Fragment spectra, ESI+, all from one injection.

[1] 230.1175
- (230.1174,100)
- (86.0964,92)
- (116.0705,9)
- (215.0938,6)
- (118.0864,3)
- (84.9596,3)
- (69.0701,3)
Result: Composition C14H16NO2+; not identified further. Retention 0.7 min.

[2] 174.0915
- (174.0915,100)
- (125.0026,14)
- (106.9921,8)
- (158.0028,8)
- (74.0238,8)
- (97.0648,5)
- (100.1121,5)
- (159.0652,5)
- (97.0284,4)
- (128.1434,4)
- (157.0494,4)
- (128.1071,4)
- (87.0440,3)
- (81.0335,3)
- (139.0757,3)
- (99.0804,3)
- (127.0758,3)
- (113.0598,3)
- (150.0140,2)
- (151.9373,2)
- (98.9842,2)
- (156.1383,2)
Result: Composition C11H12NO+; not identified further. A better scan would help confirm this. Retention 0.6 min.

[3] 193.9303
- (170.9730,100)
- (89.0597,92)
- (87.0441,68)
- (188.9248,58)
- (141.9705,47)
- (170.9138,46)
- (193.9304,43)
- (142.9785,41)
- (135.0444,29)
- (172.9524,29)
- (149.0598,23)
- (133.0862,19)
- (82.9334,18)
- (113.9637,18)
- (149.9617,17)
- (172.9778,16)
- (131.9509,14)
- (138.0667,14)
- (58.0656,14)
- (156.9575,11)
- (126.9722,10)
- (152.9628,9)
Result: Likely inorganic or metal-containing ion. Confidence 0.80. Retention 0.7 min.

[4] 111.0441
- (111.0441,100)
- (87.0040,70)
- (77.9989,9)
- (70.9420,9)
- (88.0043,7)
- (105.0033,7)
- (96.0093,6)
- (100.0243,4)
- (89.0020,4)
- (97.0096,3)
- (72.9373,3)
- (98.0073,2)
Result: C6H7O2+; most likely C6H6O2 as [M+H]+. No structure assigned. Retention 0.6 min.

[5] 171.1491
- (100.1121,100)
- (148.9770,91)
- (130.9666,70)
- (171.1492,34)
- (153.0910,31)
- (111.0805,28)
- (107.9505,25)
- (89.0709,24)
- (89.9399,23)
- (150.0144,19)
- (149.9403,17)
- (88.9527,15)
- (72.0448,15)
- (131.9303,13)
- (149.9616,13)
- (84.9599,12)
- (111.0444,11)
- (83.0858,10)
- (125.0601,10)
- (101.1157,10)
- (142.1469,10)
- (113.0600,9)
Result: Best ion formula, uncertain: C9H19N2O+. Some main peaks are unassigned, so the spectrum may be mixed. Retention 0.6 min.

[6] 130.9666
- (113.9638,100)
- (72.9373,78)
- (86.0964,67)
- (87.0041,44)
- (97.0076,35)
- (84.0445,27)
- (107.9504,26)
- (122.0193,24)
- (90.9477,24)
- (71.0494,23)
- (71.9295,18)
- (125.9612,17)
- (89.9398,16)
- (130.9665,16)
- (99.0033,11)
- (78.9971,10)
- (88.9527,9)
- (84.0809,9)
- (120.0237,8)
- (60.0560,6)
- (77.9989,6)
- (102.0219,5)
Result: Probably not a sample metabolite as such: iron adduct ion, FeC2H5NO2+. Confidence 0.97. Retention 0.7 min.

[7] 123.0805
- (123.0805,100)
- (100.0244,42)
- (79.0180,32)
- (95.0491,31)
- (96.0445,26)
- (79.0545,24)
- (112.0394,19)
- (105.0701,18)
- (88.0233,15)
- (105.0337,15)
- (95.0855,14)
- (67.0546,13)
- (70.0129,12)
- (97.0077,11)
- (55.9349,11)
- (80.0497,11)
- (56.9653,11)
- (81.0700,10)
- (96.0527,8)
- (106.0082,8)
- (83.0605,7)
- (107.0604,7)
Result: C8H11O+; most likely C8H10O as [M+H]+. No structure assigned. Retention 0.7 min.

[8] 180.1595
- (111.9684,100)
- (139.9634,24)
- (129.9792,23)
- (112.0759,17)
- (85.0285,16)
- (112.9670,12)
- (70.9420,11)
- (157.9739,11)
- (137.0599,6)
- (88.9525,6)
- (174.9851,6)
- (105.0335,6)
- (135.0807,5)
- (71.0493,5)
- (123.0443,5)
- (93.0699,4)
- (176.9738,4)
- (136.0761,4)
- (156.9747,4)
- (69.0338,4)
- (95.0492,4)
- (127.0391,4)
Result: Likely inorganic or metal-containing ion. A better scan would help confirm this. Confidence 0.78. Retention 0.7 min.

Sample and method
Organism: Homo sapiens
Acquired on: Q Exactive
Sample: method: positive mode, Q Exactive; material: stool; clinical group: schizophrenia
Title: Schizophrenia and aging study
Repository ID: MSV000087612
